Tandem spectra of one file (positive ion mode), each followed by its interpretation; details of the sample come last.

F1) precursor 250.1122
182.0496; 100.00 C6H8N5S+ loss of C5H8
194.0494; 15.21 C7H8N5S+ loss of C4H8
250.1121; 55.91 precursor
Annotation: [M+H]+ of C11H15N5S; best candidate, uncertain: N-(3-methylbut-2-enyl)-2-methylsulfanyl-7H-purin-6-amine, CSc1nc(NCC=C(C)C)c2[nH]cnc2n1. Confidence 0.61. Retention 7.2 min.
Chance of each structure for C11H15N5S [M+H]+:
N-(3-methylbut-2-enyl)-2-methylsulfanyl-7H-purin-6-amine, CSc1nc(NCC=C(C)C)c2[nH]cnc2n1: 0.61
something else: 0.39

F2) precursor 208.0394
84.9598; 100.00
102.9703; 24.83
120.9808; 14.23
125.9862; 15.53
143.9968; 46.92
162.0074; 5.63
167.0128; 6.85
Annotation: Probably not a sample metabolite as such: calcium adduct ion, CaC7H10N3O2+. Confidence 0.80. Retention 7.6 min.

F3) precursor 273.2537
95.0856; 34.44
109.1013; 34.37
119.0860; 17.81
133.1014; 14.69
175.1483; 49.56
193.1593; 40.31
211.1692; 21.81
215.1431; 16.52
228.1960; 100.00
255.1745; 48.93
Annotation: Precursor loses C2H7N to 228.1960. By mass alone: 109.1013 C8H13+, 95.0856 C7H11+. Formula: undetermined. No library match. Retention 8.3 min.

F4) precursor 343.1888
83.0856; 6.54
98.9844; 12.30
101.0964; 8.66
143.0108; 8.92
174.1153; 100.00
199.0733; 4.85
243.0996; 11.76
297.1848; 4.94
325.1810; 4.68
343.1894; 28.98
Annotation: Best ion formula, uncertain: C14H32O7P+. A better scan would help confirm this. Retention 8.2 min.

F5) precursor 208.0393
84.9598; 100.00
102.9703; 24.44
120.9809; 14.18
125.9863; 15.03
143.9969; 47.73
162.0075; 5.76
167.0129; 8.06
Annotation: Probably not a sample metabolite as such: calcium adduct ion, CaC7H10N3O2+. Confidence 0.80. Retention 8.5 min.

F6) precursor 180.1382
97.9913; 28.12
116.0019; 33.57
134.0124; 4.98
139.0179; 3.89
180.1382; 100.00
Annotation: Composition C11H18NO+; not identified further. This ion alone may not settle the call. Retention 7.2 min.

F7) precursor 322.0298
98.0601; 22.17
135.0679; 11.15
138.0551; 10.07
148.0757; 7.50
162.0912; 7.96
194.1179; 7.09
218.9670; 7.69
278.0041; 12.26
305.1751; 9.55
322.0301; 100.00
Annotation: By mass alone: 98.0601 C5H8NO+. Candidate ion formulas, none certain: C15H13ClNO3S+ 0.40. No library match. Retention 7.6 min.

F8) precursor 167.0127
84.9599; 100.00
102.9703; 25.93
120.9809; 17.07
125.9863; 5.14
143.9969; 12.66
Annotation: Likely inorganic or metal-containing ion. Confidence 0.80. Retention 7.6 min.

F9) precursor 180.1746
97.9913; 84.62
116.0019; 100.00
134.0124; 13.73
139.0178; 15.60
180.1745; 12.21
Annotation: Composition C12H22N+; not identified further. A better scan would help confirm this. Some main peaks are unassigned, so the spectrum may be mixed. Retention 7.4 min.

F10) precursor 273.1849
81.0701; 4.46 C6H9+ loss of C12H16O2
95.0856; 8.91 C7H11+ loss of C11H14O2
109.1013; 7.17 C8H13+ loss of C10H12O2
175.1483; 14.31 C13H19+ loss of C5H6O2
193.1585; 7.93 C13H21O+ loss of C5H4O
211.1684; 5.11
215.1434; 4.92 C15H19O+ loss of C3H6O
228.1960; 21.47
255.1747; 21.41 C18H23O+ loss of H2O
273.1853; 100.00 precursor
Annotation: Composition C18H25O2+; not identified further. Confidence 1.00. Retention 8.3 min.

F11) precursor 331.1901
119.0857; 16.24 C9H11+
161.1074; 61.47
171.1167; 16.49 C13H15+ loss of C7H12O4
247.1330; 18.46 C15H19O3+ loss of C5H8O
267.1741; 15.98 C19H23O+ loss of CH2O2 + H2O
285.1844; 25.02 C19H25O2+ loss of CH2O2
295.1695; 27.10 C20H23O2+ loss of 2 H2O
313.1434; 16.31
313.1801; 40.45 C20H25O3+ loss of H2O
331.1901; 100.00 precursor
Annotation: Composition C20H27O4+; not identified further. Confidence 1.00. Retention 7.8 min.

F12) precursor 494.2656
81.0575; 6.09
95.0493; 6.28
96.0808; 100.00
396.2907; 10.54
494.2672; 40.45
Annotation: Candidate ion formulas, none certain: C26H41NO6P+ 0.68; C28H36N3O5+ 0.14. Top candidate: [M+H]+ of C26H40NO6P. If C26H41NO6P+: assigned ions: 396.2907 C26H38NO2+, 96.0808 C6H10N+, 95.0493 C6H7O+. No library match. Retention 7.7 min.

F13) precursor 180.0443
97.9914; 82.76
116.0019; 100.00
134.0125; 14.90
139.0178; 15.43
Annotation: Probably not a sample metabolite as such: calcium adduct ion, CaC6H10N3O+. Confidence 0.90. Retention 7.9 min.

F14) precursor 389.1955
99.0916; 12.83
107.0856; 14.61 C8H11+
119.0857; 13.04 C9H11+
159.1173; 15.27 C12H15+
325.1809; 22.12 C21H25O3+ loss of CH2O2 + H2O
329.1746; 14.94 C20H25O4+ loss of C2H4O2
343.1908; 20.46 C21H27O4+ loss of CH2O2
353.1744; 16.25 C22H25O4+ loss of 2 H2O
371.1839; 52.93
389.1963; 100.00 precursor
Annotation: C22H29O6+; most likely C22H28O6 as [M+H]+. No structure assigned. Confidence 0.74. Retention 7.5 min.

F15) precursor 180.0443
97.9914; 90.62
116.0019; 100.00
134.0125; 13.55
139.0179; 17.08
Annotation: Probably not a sample metabolite as such: calcium adduct ion, CaC6H10N3O+. Confidence 0.79. Retention 8.5 min.

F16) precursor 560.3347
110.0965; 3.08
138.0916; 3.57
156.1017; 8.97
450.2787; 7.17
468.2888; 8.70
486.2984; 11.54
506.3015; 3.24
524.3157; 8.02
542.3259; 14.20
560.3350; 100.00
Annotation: By mass alone: 156.1017 C8H14NO2+, 138.0916 C8H12NO+, 110.0965 C7H12N+. Candidate ion formulas, none certain: C33H47NNaO5+ 0.10. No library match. Retention 7.9 min.

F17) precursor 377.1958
95.0860; 27.90 C7H11+
109.1017; 28.81 C8H13+
135.0808; 22.36 C9H11O+
159.1173; 28.96 C12H15+
175.1128; 23.05 C12H15O+
313.1807; 55.48 C20H25O3+ loss of CH2O2 + H2O
331.1913; 36.20 C20H27O4+ loss of CH2O2
341.1768; 36.14
359.1860; 89.75 C21H27O5+ loss of H2O
377.1950; 100.00 precursor
Annotation: C21H29O6+; most likely C21H28O6 as [M+H]+. No structure assigned. Class: Prenol lipids. Confidence 0.87. Retention 7.6 min.

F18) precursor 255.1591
109.1012; 17.00 C8H13+ loss of C6H10O4
139.0753; 12.12 C8H11O2+ loss of C6H12O2
141.0005; 18.57
149.1326; 9.60 C11H17+ loss of C3H6O4
151.1483; 10.49 C11H19+ loss of C3H4O4
158.0272; 18.49
167.1432; 7.91 C11H19O+ loss of C3H4O3
195.1381; 100.00 C12H19O2+ loss of C2H4O2
214.0898; 9.72
255.1590; 8.92 precursor
Annotation: C14H23O4+; most likely C14H22O4 as [M+H]+. No structure assigned. Confidence 0.88. Retention 8.4 min.

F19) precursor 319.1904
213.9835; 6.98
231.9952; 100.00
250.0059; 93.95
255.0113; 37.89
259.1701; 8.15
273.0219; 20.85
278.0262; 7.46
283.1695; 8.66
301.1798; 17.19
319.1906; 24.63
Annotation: Composition C19H27O4+; not identified further. Some main peaks are unassigned, so the spectrum may be mixed. Retention 8.5 min.

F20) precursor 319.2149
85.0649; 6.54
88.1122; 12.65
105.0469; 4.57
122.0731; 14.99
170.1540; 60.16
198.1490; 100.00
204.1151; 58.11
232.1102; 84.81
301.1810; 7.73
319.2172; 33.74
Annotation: By mass alone: 170.1540 C10H20NO+, 88.1122 C5H14N+, 85.0649 C5H9O+. Formula: undetermined. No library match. Retention 8.1 min.

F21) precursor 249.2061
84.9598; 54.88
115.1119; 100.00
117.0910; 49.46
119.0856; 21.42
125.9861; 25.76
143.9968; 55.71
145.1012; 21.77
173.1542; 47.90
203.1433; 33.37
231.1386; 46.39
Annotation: C13H29O4+; most likely C13H28O4 as [M+H]+. No structure assigned. Retention 8.1 min.

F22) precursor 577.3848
198.1487; 15.15 C11H20NO2+
523.3509; 4.97
529.3652; 10.94 C31H49N2O5+ loss of CH4O2
541.3644; 13.56 C32H49N2O5+ loss of 2 H2O
559.3746; 100.00 C32H51N2O6+ loss of H2O
577.3857; 52.49 precursor
Annotation: Best ion formula, uncertain: C32H53N2O7+. Confidence 0.55. Retention 8.2 min.

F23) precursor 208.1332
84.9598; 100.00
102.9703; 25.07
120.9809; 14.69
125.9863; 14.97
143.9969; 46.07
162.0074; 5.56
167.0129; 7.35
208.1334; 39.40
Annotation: Best ion formula, uncertain: C12H18NO2+. Some main peaks are unassigned, so the spectrum may be mixed. Retention 8.1 min.

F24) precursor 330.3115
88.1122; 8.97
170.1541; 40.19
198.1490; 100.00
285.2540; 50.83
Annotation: Precursor loses C2H7N to 285.2540. By mass alone: 170.1541 C10H20NO+, 88.1122 C5H14N+. Candidate ion formulas, none certain: C18H40N3O2+ 0.25. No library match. Retention 8.2 min.

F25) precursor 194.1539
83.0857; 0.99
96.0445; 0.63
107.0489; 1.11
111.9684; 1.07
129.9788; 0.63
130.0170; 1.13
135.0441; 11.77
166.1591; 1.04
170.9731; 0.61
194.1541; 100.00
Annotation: Best ion formula, uncertain: C12H20NO+. Retention 8.1 min.

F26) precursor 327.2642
81.0699; 5.10 C6H9+
88.1120; 6.13 C5H14N+
98.0964; 44.36 C6H12N+
170.1539; 45.56 C10H20NO+ loss of C8H15NO2
198.1488; 100.00 C11H20NO2+ loss of C7H15NO
208.1333; 5.26
240.1593; 5.38 C13H22NO3+ loss of C5H13N
Annotation: C18H35N2O3+; most likely C18H34N2O3 as [M+H]+. No structure assigned. Confidence 0.89. Retention 7.4 min.

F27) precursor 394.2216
110.0600; 79.20
170.1538; 70.61 C10H20NO+
180.1384; 100.00 C11H18NO+
198.1488; 98.44 C11H20NO2+ loss of C10H12O4
307.2018; 40.87
313.1800; 22.50 C20H25O3+ loss of CH7NO3
331.1909; 31.57 C20H27O4+ loss of CH5NO2
359.1857; 43.19 C21H27O5+ loss of H2O + NH3
377.1536; 30.30
377.1990; 40.87
Annotation: Best ion formula, uncertain: C21H32NO6+. Confidence 0.84. Retention 7.3 min.

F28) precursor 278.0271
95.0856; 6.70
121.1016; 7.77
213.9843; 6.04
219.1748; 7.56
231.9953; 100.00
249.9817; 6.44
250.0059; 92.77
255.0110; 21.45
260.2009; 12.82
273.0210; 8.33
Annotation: Likely metal adduct ion. Confidence 0.59. Retention 8.4 min.

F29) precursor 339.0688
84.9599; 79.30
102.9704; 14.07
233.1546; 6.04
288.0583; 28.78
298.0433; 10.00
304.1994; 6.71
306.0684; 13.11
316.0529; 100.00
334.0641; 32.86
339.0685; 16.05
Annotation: Formula: undetermined. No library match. Retention 8.5 min.

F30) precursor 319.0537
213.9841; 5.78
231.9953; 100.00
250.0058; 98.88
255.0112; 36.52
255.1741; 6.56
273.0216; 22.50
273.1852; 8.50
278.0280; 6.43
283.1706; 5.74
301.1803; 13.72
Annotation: Formula: undetermined. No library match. Retention 8.5 min.

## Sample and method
Source given for the study: environmental samples
Mass spectrometer: Q Exactive
Preparation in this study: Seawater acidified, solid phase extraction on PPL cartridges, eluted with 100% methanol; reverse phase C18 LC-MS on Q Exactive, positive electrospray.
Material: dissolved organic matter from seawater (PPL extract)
Extract: solid phase extraction (PPL), methanol
Method: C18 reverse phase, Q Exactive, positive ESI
Title: Lab ETNP 2017 and 2018
MassIVE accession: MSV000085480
